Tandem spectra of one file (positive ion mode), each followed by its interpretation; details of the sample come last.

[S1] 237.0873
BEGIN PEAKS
95.051|0.02
109.076|0.02
111.094|0.02
113.068|0.02
118.065|0.03
119.050|0.02
120.083|0.05
127.086|0.03
128.048|0.08
134.974|0.03
135.069|0.03
136.074|0.10
140.077|0.04
146.061|1.00 C9H8NO+ (C2H5NO3 lost)
147.063|0.16
148.037|0.03
148.066|0.03
157.108|0.02
163.084|0.03
179.085|0.04
181.093|0.02
203.936|0.02
END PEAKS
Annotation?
Composition C11H13N2O4+; not identified further. A better scan would help confirm this. (p = 0.93). Retention time: 114 s.
Possible structures (probability): 3-(5-hydroxy-1H-indol-3-yl)-2-oxopropanoic acid, O=C(O)C(=O)Cc1c[nH]c2ccc(O)cc12 as [M+NH4]+ (16%) | 3-(3-hydroxy-2-oxo-2,3-dihydro-1H-indol-3-yl)-alanine, NC(CC1(O)C(=O)Nc2ccccc21)C(=O)O as [M+H]+ (3%) | something else (81%)

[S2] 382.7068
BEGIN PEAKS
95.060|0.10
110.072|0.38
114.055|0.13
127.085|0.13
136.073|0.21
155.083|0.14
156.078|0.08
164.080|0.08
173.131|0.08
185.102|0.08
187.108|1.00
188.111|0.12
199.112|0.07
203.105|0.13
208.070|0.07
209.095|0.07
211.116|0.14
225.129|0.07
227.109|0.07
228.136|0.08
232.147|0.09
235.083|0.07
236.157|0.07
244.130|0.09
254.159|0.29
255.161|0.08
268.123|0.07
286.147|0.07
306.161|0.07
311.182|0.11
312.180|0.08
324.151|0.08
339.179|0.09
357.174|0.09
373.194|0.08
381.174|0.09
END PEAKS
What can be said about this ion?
Low-mass fragments fit 114.055 C5H8NO2+, 95.060 C5H7N2+. Retention time: 126 s.

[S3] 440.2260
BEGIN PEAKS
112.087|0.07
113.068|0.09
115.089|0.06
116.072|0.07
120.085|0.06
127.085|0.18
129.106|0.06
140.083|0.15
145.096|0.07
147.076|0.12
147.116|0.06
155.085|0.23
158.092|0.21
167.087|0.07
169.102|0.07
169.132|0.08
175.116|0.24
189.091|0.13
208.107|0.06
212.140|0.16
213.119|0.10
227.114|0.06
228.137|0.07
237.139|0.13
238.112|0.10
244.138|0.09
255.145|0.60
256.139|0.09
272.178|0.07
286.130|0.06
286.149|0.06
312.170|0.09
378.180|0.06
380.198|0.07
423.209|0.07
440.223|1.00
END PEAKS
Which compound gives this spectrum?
Low-mass fragments fit 155.085 C12H11+, 147.076 C5H11N2O3+, 112.087 C5H10N3+. Retention time: 77 s.

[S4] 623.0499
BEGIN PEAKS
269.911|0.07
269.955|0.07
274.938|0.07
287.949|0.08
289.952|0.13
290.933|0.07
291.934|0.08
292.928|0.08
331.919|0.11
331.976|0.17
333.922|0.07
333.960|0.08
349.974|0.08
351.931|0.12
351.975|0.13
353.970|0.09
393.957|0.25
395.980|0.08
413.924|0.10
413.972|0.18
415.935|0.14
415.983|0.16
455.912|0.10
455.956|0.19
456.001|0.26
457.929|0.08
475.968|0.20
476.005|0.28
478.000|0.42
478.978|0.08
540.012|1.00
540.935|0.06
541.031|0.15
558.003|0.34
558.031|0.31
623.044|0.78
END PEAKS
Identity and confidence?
Reads as inorganic or metal-containing ion. (p = 0.65). Retention time: 483 s.

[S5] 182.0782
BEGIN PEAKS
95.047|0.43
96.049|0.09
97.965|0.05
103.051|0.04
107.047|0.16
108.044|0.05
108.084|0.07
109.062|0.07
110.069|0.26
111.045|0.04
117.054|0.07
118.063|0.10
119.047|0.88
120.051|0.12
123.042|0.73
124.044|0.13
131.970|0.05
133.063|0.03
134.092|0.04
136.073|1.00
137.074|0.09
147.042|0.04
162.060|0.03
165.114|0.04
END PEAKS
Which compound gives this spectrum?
Neutral losses: CH2O2 to 136.073, CH2O2 + H2O to 118.063, C2H5NO2 to 107.047. Tentative formulas, best first: C7H13NNaO3+, score 0.08. Retention time: 79 s.

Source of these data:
Organism: Staphylococcus aureus
MS platform: maXis
Study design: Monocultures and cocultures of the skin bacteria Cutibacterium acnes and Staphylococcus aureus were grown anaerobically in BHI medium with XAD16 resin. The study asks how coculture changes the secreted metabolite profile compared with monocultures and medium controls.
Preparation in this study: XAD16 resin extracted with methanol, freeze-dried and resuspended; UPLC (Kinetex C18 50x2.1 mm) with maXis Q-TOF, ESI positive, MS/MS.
Sample: strain: JE2; treatment: monoculture; material: culture XAD16 extract; medium: BHI with XAD16; method: C18 reversed phase, maXis Q-TOF, ESI positive; extract: methanol-water (4:1); setting: anaerobic
Title: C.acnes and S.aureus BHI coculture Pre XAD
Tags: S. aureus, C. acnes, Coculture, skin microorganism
